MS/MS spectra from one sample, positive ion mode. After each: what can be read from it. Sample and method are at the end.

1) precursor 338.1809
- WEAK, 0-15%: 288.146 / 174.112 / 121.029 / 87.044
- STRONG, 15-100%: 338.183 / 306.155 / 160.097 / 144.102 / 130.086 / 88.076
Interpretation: Mass differences fit CH4O to 306.155. Tentative formulas, best first: C14H28NO8+ 0.88. Top candidate: [M+H]+ of C14H27NO8. Assuming C14H28NO8+: fragment formulas: 306.155 C13H24NO7+, 174.112 C8H16NO3+, 160.097 C7H14NO3+, 144.102 C7H14NO2+, 130.086 C6H12NO2+, 121.029 C7H5O2+, 88.076 C4H10NO+, 87.044 C4H7O2+. Retention 0.7 min.

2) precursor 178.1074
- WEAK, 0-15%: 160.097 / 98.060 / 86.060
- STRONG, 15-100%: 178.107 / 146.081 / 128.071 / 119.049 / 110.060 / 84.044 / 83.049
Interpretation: Likely formula C7H15NO4 ([M+H]+, ion C7H16NO4+). Likely class: Organooxygen compounds. Retention 0.8 min.
Peak assignments: 178.107 = precursor | 160.097 = C7H14NO3+ (H2O lost) | 146.081 = C6H12NO3+ (CH4O lost) | 128.071 = C6H10NO2+ (CH6O2 lost) | 110.060 = C6H8NO+ (CH8O3 lost) | 98.060 = C5H8NO+ (C2H8O3 lost) | 86.060 = C4H8NO+ (C3H8O3 lost) | 84.044 = C4H6NO+ (C3H10O3 lost) | 83.049 = C5H7O+ (C2H9NO3 lost)

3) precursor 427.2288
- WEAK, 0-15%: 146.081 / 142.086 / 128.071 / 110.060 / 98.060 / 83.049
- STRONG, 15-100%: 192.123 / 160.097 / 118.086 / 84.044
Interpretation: Fragments with one fitting formula: 160.097 C7H14NO3+, 146.081 C6H12NO3+, 142.086 C7H12NO2+, 128.071 C6H10NO2+, 118.086 C5H12NO2+, 98.060 C5H8NO+, 84.044 C4H6NO+, 83.049 C5H7O+. Tentative formulas, best first: C17H35N2O10+ 0.45. Retention 0.9 min.

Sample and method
Source given for the study: environmental samples
Acquired on: Q Exactive
Preparation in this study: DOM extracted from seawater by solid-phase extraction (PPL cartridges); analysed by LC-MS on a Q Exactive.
Extract: solid-phase extraction (PPL)
Setting: coral reef
Material: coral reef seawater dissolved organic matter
Method: Q Exactive LC-MS
Project: DOM - Curacao Coral Reef
Keywords: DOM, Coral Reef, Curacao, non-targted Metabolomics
